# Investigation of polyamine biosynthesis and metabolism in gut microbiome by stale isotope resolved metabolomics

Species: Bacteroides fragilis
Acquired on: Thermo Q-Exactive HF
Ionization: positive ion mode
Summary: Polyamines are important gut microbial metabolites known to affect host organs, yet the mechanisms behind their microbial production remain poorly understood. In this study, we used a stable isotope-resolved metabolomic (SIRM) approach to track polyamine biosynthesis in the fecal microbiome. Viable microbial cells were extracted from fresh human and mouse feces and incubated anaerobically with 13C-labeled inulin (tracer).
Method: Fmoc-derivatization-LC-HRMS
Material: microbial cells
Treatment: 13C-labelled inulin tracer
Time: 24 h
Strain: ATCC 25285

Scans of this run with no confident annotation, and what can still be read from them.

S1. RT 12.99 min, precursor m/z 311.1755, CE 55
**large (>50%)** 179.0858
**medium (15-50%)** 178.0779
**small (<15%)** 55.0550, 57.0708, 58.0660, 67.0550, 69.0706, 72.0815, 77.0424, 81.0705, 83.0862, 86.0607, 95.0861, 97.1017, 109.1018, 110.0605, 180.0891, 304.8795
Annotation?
[M+H]+ of C19H22N2O2; a weak lead is NCCCCNC(=O)OCC1c2ccccc2-c2ccccc21 or something close to it. Class: Fluorenes. Estimated probability 0.51. The spectrum may be mixed.
Possible structures for C19H22N2O2 [M+H]+ (probability): NCCCCNC(=O)OCC1c2ccccc2-c2ccccc21 (45%); other (55%)
Fragment ions: m/z 179.0858 C14H11+; m/z 178.0779 C14H10+•; m/z 86.0607 C4H8NO+; m/z 72.0815 C4H10N+; m/z 69.0706 C5H9+

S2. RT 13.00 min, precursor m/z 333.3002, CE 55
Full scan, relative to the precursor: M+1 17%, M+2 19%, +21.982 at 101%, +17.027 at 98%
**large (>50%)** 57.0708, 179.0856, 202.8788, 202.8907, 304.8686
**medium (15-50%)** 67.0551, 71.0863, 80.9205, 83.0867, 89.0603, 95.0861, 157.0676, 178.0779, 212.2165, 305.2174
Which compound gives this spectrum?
Tentative composition C19H41O4+. A better scan would help confirm this. Much of the strong signal is not assigned to this ion.

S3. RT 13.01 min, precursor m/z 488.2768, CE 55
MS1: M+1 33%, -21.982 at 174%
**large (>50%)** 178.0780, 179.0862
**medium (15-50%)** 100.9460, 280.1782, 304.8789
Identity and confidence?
C29H39NNaO4+; most likely C29H39NO4 as [M+Na]+. No structure assigned. This ion alone may not settle the call. Estimated probability 0.77.
Fragment ions: m/z 179.0862 C14H11+; m/z 178.0780 C14H10+•

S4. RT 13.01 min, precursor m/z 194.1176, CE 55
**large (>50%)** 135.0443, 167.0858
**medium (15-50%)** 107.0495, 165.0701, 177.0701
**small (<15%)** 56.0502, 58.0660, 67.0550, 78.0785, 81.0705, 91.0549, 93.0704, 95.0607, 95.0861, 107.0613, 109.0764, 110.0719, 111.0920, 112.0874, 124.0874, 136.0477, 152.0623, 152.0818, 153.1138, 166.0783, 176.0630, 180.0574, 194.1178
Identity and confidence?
The ion is C11H16NO2+. The spectrum may be mixed.

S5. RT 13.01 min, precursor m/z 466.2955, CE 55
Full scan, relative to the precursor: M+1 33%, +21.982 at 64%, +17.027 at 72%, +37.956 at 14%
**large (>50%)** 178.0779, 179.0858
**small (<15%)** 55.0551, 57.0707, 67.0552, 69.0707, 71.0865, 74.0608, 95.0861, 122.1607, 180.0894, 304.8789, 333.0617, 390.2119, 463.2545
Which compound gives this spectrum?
Tentative composition C29H40NO4+. Class: Fluorenes. Estimated probability 0.83.
Fragment ions: m/z 179.0858 C14H11+; m/z 178.0779 C14H10+•; m/z 74.0608 C3H8NO+

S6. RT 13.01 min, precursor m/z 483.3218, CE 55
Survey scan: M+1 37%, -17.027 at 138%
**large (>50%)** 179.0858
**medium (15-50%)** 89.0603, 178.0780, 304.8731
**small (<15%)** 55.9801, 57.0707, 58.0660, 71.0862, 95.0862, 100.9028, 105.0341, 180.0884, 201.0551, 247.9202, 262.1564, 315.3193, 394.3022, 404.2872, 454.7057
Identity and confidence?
C29H43N2O4+; most likely C29H39NO4 as [M+NH4]+. No structure assigned. Estimated probability 0.77.
Fragment ions: m/z 201.0551 C12H9O3+; m/z 179.0858 C14H11+; m/z 178.0780 C14H10+•; m/z 105.0341 C7H5O+; m/z 95.0862 C7H11+; m/z 71.0862 C5H11+; m/z 58.0660 C3H8N+; m/z 57.0707 C4H9+

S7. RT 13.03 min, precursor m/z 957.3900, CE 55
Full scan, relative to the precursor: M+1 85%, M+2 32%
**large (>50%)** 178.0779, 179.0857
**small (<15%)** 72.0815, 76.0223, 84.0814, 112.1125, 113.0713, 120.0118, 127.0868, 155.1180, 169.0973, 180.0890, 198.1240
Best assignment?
Fragments with one fitting formula: 127.0868 C6H11N2O+, 113.0713 C5H9N2O+, 72.0815 C4H10N+.

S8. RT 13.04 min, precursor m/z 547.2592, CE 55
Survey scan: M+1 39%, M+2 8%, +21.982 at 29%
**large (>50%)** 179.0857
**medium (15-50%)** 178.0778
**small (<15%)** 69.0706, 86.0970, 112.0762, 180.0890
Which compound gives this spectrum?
Tentative composition C35H35N2O4+. Estimated probability 0.87.
Fragment ions: m/z 179.0857 C14H11+; m/z 178.0778 C14H10+•; m/z 86.0970 C5H12N+; m/z 69.0706 C5H9+

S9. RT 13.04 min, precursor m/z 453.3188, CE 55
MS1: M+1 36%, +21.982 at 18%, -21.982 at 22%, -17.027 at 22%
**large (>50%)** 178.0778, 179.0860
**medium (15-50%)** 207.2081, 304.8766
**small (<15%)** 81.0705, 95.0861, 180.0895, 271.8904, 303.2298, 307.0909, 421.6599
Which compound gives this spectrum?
Tentative composition C24H46NaO6+. This ion alone may not settle the call.

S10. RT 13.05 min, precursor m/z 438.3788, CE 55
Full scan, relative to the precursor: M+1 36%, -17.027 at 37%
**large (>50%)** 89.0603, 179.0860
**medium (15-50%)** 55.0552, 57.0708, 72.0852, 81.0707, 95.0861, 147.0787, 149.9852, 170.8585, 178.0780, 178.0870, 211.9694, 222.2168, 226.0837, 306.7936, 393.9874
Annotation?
Tentative composition C23H52NO6+. This spectrum alone may not be enough to confirm it.

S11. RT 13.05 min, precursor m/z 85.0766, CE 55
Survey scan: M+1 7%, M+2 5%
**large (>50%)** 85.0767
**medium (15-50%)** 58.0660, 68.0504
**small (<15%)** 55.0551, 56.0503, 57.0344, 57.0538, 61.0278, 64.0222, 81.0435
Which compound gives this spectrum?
Precursor loses NH3 to 68.0504, HCN to 58.0660.

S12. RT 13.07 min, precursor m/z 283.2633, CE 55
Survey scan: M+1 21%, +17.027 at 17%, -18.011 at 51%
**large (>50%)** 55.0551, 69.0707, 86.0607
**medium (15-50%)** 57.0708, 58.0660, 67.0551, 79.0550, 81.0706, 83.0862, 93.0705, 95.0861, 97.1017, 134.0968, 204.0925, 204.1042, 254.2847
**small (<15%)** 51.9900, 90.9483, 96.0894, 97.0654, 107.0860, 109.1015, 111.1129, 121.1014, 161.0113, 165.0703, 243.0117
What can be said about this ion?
C18H35O2+; most likely C18H34O2 as [M+H]+. No structure assigned. Estimated probability 0.86.
Fragment ions: m/z 121.1014 C9H13+; m/z 109.1015 C8H13+; m/z 107.0860 C8H11+; m/z 97.1017 C7H13+; m/z 97.0654 C6H9O+; m/z 95.0861 C7H11+; m/z 93.0705 C7H9+; m/z 83.0862 C6H11+; m/z 81.0706 C6H9+; m/z 79.0550 C6H7+; m/z 69.0707 C5H9+; m/z 67.0551 C5H7+; m/z 57.0708 C4H9+; m/z 55.0551 C4H7+

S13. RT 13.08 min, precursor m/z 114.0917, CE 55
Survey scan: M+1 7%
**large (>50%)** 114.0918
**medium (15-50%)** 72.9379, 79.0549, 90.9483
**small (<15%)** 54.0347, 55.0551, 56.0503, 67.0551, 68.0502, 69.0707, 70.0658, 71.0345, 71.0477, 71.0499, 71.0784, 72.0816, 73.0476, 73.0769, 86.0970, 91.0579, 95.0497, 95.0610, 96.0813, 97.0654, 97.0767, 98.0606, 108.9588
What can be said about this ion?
C6H12NO+; most likely C6H11NO as [M+H]+. No structure assigned. Estimated probability 0.76.
Possible structures (probability): Caprolactam, OC1=NCCCCC1 as [M+H]+ (12%); Aminocaproic acid, NCCCCCC(=O)O as [M+H-H2O]+ (4%); Leucine, CC(C)CC(N)C(=O)O as [M+H-H2O]+ (4%); 3-iminohexan-2-one, CCCC(=N)C(C)=O as [M+H]+ (3%); other (77%)
Fragment ions: m/z 114.0918 C6H12NO+ precursor; m/z 98.0606 C5H8NO+ (CH4 lost); m/z 97.0654 C6H9O+ (NH3 lost); m/z 96.0813 C6H10N+ (H2O lost); m/z 86.0970 C5H12N+ (CO lost); m/z 79.0549 C6H7+ (H2O + NH3 lost); m/z 72.0816 C4H10N+ (C2H2O lost); m/z 71.0499 C4H7O+ (C2H5N lost); m/z 70.0658 C4H8N+ (C2H4O lost); m/z 69.0707 C5H9+ (CH3NO lost); m/z 68.0502 C4H6N+ (C2H6O lost); m/z 67.0551 C5H7+ (CH5NO lost); m/z 56.0503 C3H6N+ (C3H6O lost); m/z 55.0551 C4H7+ (C2H5NO lost)

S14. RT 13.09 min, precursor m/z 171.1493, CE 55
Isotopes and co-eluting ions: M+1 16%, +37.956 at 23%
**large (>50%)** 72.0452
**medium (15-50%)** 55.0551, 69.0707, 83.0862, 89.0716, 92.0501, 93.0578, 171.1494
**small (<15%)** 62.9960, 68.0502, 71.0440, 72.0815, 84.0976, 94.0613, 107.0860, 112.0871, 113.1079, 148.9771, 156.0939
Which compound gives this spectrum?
C9H19N2O+; most likely C9H18N2O as [M+H]+. No structure assigned. Estimated probability 0.87.
Possible structures for C9H18N2O [M+H]+ (probability): 3-Cyclohexyl-1,1-dimethylurea, CN(C)C(=O)NC1CCCCC1 (17%); other (83%)
Fragment ions: m/z 171.1494 C9H19N2O+ precursor; m/z 113.1079 C6H13N2+ (C3H6O lost); m/z 107.0860 C8H11+ (CH8N2O lost); m/z 93.0578 C6H7N+•; m/z 92.0501 C6H6N+ (C3H13NO lost); m/z 89.0716 C3H9N2O+ (C6H10 lost); m/z 83.0862 C6H11+ (C3H8N2O lost); m/z 72.0815 C4H10N+ (C5H9NO lost); m/z 72.0452 C3H6NO+ (C6H13N lost); m/z 69.0707 C5H9+; m/z 68.0502 C4H6N+; m/z 55.0551 C4H7+

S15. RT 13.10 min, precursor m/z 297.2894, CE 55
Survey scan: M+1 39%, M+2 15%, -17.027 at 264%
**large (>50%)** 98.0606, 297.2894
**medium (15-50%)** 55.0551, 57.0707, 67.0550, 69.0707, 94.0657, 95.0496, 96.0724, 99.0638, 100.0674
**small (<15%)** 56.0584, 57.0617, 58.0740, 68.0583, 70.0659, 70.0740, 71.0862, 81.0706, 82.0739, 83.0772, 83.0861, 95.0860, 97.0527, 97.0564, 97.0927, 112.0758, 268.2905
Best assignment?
Tentative composition C18H37N2O+. This ion alone may not settle the call. Estimated probability 0.54.
Fragment ions: m/z 297.2894 C18H37N2O+ precursor; m/z 112.0758 C6H10NO+; m/z 98.0606 C5H8NO+; m/z 95.0860 C7H11+; m/z 95.0496 C6H7O+; m/z 94.0657 C6H8N+; m/z 83.0861 C6H11+; m/z 81.0706 C6H9+; m/z 71.0862 C5H11+; m/z 70.0659 C4H8N+; m/z 69.0707 C5H9+; m/z 67.0550 C5H7+; m/z 57.0707 C4H9+; m/z 55.0551 C4H7+

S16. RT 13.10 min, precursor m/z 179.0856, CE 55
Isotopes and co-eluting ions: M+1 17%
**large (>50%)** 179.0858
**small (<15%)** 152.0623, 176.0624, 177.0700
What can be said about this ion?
The ion is C14H11+.

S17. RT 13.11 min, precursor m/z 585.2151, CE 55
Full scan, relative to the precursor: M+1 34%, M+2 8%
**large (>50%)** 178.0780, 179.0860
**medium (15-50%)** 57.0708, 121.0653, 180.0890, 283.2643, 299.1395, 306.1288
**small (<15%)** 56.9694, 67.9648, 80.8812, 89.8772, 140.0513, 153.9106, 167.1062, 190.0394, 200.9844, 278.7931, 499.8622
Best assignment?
C35H34KN2O4+; most likely C35H34N2O4 as [M+K]+. No structure assigned. This ion alone may not settle the call. Estimated probability 0.80.
Fragment ions: m/z 306.1288 C23H16N+; m/z 299.1395 C17H19N2O3+; m/z 190.0394 C9H11KO2+•; m/z 179.0860 C14H11+; m/z 178.0780 C14H10+•; m/z 121.0653 C8H9O+; m/z 57.0708 C4H9+

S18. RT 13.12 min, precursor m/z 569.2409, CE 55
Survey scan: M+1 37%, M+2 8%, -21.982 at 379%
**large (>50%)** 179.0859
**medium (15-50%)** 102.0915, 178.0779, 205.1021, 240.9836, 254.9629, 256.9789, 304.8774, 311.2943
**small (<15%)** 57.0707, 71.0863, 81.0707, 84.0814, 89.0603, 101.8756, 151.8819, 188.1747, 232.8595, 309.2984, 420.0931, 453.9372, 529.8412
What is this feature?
C35H34N2NaO4+; most likely C35H34N2O4 as [M+Na]+. No structure assigned. This ion alone may not settle the call. Estimated probability 0.81.
Fragment ions: m/z 205.1021 C16H13+; m/z 179.0859 C14H11+; m/z 178.0779 C14H10+•; m/z 102.0915 C5H12NO+; m/z 84.0814 C5H10N+; m/z 81.0707 C6H9+; m/z 71.0863 C5H11+; m/z 57.0707 C4H9+

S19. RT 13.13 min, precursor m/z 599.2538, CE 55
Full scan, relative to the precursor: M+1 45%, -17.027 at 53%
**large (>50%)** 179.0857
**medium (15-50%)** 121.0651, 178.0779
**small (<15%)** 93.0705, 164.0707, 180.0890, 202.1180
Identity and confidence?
Tentative composition C38H35N2O5+. Estimated probability 0.66.
Possible structures for C38H31NO5 [M+NH4]+ (probability): O=C(NCCc1ccc(OC(=O)OCC2c3ccccc3-c3ccccc32)cc1)OCC1c2ccccc2-c2ccccc21 (in silico) (13%); other (87%)
Fragment ions: m/z 179.0857 C14H11+; m/z 178.0779 C14H10+•; m/z 164.0707 C9H10NO2+; m/z 121.0651 C8H9O+
